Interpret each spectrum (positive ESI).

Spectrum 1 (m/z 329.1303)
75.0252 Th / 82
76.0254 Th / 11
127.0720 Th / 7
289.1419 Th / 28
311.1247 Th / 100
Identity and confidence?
Tentative composition C18H21N2O2S+. A better scan would help confirm this. tR 6.2 min.

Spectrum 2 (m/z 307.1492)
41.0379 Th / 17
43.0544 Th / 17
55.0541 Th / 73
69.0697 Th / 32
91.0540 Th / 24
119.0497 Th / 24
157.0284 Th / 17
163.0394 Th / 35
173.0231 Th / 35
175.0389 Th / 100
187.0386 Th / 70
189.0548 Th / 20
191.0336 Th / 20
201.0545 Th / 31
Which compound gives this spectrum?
By mass alone: 91.0540 C7H7+, 69.0697 C5H9+, 55.0541 C4H7+, 43.0544 C3H7+, 41.0379 C3H5+. Formula: undetermined. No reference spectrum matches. tR 6.1 min.

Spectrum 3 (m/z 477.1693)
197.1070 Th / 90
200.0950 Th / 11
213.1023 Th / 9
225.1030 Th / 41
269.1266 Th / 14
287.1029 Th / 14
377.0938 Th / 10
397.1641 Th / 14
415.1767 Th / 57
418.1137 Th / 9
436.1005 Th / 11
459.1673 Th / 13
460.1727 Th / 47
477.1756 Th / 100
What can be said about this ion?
Formula: undetermined. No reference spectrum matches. tR 6.2 min.

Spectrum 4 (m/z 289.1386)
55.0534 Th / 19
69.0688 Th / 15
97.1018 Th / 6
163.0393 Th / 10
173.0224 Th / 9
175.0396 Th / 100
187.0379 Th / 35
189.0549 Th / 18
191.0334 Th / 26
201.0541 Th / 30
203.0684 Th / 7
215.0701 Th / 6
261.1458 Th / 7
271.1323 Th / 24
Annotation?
By mass alone: 97.1018 C7H13+, 69.0688 C5H9+, 55.0534 C4H7+. Formula: undetermined. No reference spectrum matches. tR 6.2 min.

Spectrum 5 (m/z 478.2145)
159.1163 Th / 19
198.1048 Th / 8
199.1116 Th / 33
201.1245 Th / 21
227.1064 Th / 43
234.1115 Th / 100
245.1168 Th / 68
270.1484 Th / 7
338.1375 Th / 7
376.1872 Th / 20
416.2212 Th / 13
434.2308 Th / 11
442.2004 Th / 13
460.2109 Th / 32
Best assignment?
By mass alone: 159.1163 C12H15+. Formula: undetermined. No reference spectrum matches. tR 6.2 min.

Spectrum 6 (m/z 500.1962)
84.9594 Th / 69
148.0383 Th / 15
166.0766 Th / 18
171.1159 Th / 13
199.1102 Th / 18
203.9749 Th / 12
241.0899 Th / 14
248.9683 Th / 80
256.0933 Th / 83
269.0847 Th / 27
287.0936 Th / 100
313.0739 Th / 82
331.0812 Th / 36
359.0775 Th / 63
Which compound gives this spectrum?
By mass alone: 171.1159 C13H15+. Formula: undetermined. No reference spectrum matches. tR 6.1 min.

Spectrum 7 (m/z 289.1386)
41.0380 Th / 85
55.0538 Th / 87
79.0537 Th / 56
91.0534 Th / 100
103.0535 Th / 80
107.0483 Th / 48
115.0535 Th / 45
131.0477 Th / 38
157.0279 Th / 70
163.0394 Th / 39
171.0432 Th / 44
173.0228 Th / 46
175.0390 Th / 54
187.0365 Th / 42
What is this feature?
By mass alone: 103.0535 C8H7+, 91.0534 C7H7+, 79.0537 C6H7+, 55.0538 C4H7+, 41.0380 C3H5+. Tentative formulas, best first: C12H21N2O6+ (83% of fragment height). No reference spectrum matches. tR 6.1 min.

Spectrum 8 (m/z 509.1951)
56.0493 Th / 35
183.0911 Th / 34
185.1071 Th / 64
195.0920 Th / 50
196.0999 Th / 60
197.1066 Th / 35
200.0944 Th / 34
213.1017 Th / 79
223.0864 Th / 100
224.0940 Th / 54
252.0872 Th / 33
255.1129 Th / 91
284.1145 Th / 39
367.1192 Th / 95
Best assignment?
By mass alone: 56.0493 C3H6N+. Formula: undetermined. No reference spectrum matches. tR 6.2 min.

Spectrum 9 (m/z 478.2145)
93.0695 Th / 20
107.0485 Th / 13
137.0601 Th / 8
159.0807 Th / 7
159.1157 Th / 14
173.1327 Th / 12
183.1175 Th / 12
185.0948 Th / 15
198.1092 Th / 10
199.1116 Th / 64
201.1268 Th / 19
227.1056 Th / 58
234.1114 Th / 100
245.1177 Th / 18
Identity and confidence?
By mass alone: 173.1327 C13H17+, 93.0695 C7H9+. Tentative formulas, best first: C27H32N3O3S+ (93% of fragment height). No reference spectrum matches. tR 6.2 min.

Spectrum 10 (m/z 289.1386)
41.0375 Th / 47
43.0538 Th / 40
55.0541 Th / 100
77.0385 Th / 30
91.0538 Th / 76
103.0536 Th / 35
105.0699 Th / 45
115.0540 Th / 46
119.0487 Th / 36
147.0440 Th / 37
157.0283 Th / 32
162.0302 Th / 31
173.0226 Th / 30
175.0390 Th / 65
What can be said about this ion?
By mass alone: 115.0540 C9H7+, 105.0699 C8H9+, 103.0536 C8H7+, 91.0538 C7H7+, 77.0385 C6H5+, 55.0541 C4H7+, 43.0538 C3H7+, 41.0375 C3H5+. Formula: undetermined. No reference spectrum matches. tR 6.2 min.

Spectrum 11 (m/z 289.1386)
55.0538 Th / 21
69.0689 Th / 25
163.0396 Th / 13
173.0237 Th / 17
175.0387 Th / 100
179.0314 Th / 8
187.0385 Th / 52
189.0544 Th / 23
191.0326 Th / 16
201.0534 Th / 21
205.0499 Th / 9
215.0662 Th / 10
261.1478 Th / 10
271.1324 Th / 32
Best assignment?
By mass alone: 69.0689 C5H9+, 55.0538 C4H7+. Formula: undetermined. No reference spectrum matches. tR 6.1 min.

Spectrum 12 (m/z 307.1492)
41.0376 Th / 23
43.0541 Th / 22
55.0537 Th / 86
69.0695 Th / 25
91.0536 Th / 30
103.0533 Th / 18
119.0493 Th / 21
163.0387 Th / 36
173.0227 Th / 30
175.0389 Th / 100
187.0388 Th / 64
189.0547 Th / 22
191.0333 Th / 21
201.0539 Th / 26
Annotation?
By mass alone: 91.0536 C7H7+, 69.0695 C5H9+, 55.0537 C4H7+, 43.0541 C3H7+, 41.0376 C3H5+. Formula: undetermined. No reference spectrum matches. tR 6.2 min.

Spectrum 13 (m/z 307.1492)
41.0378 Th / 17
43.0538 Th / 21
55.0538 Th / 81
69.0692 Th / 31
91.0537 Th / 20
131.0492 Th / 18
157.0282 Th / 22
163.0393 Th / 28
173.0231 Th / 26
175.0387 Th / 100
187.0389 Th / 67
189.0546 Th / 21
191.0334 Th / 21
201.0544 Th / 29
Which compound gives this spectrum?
By mass alone: 91.0537 C7H7+, 69.0692 C5H9+, 55.0538 C4H7+, 43.0538 C3H7+, 41.0378 C3H5+. Formula: undetermined. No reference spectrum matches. tR 6.2 min.

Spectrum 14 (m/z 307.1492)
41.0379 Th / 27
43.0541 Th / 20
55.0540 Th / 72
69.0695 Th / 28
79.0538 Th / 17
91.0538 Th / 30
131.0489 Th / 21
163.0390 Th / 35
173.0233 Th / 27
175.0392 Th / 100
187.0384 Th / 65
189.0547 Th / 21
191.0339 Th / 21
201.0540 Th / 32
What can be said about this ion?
By mass alone: 91.0538 C7H7+, 79.0538 C6H7+, 69.0695 C5H9+, 55.0540 C4H7+, 43.0541 C3H7+, 41.0379 C3H5+. Formula: undetermined. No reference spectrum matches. tR 6.2 min.

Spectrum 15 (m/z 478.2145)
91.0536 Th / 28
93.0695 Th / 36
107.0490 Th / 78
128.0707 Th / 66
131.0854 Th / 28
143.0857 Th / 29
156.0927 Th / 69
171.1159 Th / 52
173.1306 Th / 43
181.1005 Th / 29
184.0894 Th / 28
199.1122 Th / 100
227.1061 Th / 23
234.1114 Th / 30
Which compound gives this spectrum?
By mass alone: 143.0857 C11H11+, 131.0854 C10H11+, 93.0695 C7H9+, 91.0536 C7H7+. Tentative formulas, best first: C21H33N3NaO8+ (92% of fragment height). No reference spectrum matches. tR 6.2 min.

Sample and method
Sample origin: Penicillium atrosanguineum
MS platform: 6545 Q-TOF LC/MS
Preparation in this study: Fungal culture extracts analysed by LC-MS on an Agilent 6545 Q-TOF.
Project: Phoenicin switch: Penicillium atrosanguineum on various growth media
Tags: Penicillium, atrosanguineum, carbon-sources
